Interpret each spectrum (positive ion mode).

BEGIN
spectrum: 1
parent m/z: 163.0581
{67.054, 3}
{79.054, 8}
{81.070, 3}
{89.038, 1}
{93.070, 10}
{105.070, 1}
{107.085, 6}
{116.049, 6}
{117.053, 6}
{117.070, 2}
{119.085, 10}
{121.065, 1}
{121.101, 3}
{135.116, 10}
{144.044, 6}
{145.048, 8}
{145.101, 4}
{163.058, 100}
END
Tentative composition C9H8NO2+. The selected precursor is its M+1 isotope peak. Retention 243 s.

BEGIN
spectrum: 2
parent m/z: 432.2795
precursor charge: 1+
{87.044, 6} C4H7O2+
{89.060, 100} C4H9O2+ (piece *CCOCCO)
{107.070, 2}
{133.086, 58} C6H13O3+ (piece *CCOCCOCCO)
{177.112, 24} C8H17O4+ (piece *CCOCCOCCOCCO)
{221.138, 6} C10H21O5+ (piece *CCOCCOCCOCCOCCO)
{283.175, 2}
{327.198, 3}
{371.228, 3}
{415.253, 35} C18H39O10+
END
[M+NH4]+ of C18H38O10, probably Nonaethylene glycol, OCCOCCOCCOCCOCCOCCOCCOCCOCCO. Class: Organooxygen compounds. Retention 244 s.
Chance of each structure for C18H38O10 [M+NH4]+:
Nonaethylene glycol, OCCOCCOCCOCCOCCOCCOCCOCCOCCO: 0.88
not listed: 0.12

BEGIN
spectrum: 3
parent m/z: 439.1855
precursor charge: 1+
{70.065, 14} C4H8N+
{72.081, 37} C4H10N+
{84.081, 5} C5H10N+
{86.096, 12} C5H12N+
{119.049, 8} C8H7O+
{147.044, 38} C9H7O2+
{191.070, 6} C11H11O3+
{201.053, 75}
{204.101, 16} C12H14NO2+
{256.060, 54} C14H10NO4+
{263.070, 8} C17H11O3+
{291.065, 12} C18H11O4+
{292.201, 10}
{296.104, 5}
{298.107, 10} C17H16NO4+
{323.091, 37} C19H15O5+
{422.159, 27} C24H24NO6+
{439.185, 100} C24H27N2O6+ precursor
END
Ion C24H27N2O6+, likely [M+H]+ of C24H26N2O6; structure open. This scan alone may not settle the call. Retention 246 s.

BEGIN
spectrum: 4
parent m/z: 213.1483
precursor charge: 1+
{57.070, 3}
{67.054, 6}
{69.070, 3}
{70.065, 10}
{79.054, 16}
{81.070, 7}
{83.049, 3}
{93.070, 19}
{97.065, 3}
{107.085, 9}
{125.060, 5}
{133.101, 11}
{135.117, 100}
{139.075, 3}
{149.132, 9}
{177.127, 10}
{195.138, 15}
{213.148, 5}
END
Neutral losses: H2O to 195.138, 2 H2O to 177.127. By mass alone: 149.132 C11H17+, 135.117 C10H15+, 107.085 C8H11+, 93.070 C7H9+, 81.070 C6H9+, 79.054 C6H7+, 67.054 C5H7+. Retention 248 s.

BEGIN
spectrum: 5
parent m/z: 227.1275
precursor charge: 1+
{79.054, 16} C6H7+
{81.070, 17} C6H9+
{93.070, 16} C7H9+
{100.112, 15}
{105.070, 29} C8H9+
{107.085, 41} C8H11+
{109.065, 10} C7H9O+
{119.085, 13} C9H11+
{121.101, 71} C9H13+
{131.086, 34} C10H11+
{145.101, 30} C11H13+
{149.096, 100} C10H13O+
{163.111, 31} C11H15O+
{167.106, 89} C10H15O2+
{181.122, 8} C11H17O2+
{191.106, 29} C12H15O2+
{209.117, 26} C12H17O3+
{227.127, 14} C12H19O4+ precursor
END
Ion C12H19O4+, likely [M+H]+ of C12H18O4; structure open. Retention 252 s.

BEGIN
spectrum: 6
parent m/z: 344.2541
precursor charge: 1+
{55.054, 3}
{69.070, 5} C5H9+
{70.065, 6} C4H8N+
{72.081, 42} C4H10N+
{86.096, 100} C5H12N+
{185.165, 39} C10H21N2O+
{199.180, 10} C11H23N2O+
{213.159, 23} C11H21N2O2+
{227.175, 4} C12H23N2O2+
{231.170, 3}
{245.185, 3}
END
[M+H]+ of C17H33N3O4; a weak lead is Val-Leu-Ile, CCC(C)C(NC(=O)C(CC(C)C)NC(=O)C(N)C(C)C)C(=O)O or something close to it. Class: Polypeptides. Retention 252 s.
Chance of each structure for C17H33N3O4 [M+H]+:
Val-Ile-Ile, CCC(C)C(NC(=O)C(NC(=O)C(N)C(C)C)C(C)CC)C(=O)O: 0.06
Val-Ile-Leu, CCC(C)C(NC(=O)C(N)C(C)C)C(=O)NC(CC(C)C)C(=O)O: 0.04
Val-Leu-Ile, CCC(C)C(NC(=O)C(CC(C)C)NC(=O)C(N)C(C)C)C(=O)O: 0.03
not listed: 0.87

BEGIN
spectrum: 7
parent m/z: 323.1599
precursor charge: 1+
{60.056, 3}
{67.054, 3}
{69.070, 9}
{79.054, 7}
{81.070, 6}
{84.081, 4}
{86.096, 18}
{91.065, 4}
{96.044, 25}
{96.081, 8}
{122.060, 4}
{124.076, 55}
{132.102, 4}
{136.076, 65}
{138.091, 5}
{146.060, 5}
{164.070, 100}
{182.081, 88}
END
Ranked ion formulas (unconfirmed): C16H23N2O5+ 0.88. Top candidate: [M+H]+ of C16H22N2O5. If C16H23N2O5+: fragments: 182.081 C9H12NO3+, 164.070 C9H10NO2+, 146.060 C9H8NO+, 138.091 C8H12NO+, 136.076 C8H10NO+, 124.076 C7H10NO+, 96.081 C6H10N+, 96.044 C5H6NO+, 86.096 C5H12N+, 81.070 C6H9+, 79.054 C6H7+, 69.070 C5H9+. Retention 253 s.

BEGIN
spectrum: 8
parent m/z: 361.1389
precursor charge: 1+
{70.065, 69} C4H8N+
{79.054, 22} C6H7+
{86.096, 15} C5H12N+
{103.054, 60} C8H7+
{107.049, 37} C7H7O+
{131.049, 37} C9H7O+
{182.096, 18} C13H12N+
{184.112, 11} C13H14N+
{212.107, 33} C14H14NO+
{256.096, 63} C15H14NO3+
{258.112, 48} C15H16NO3+
{283.108, 24} C16H15N2O3+
{284.091, 98} C16H14NO4+
{298.106, 24} C17H16NO4+
{301.117, 60} C16H17N2O4+
{308.091, 43} C18H14NO4+
{325.117, 14} C18H17N2O4+
{326.102, 100} C18H16NO5+
END
Tentative composition C18H21N2O6+. This scan alone may not settle the call. Retention 255 s.

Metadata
Source: Mus musculus
Mass spectrometer: Q Exactive
Material: feces
Extract: 70% methanol
Genotype: wild type
Study: BAAT knockout mouse metabolome
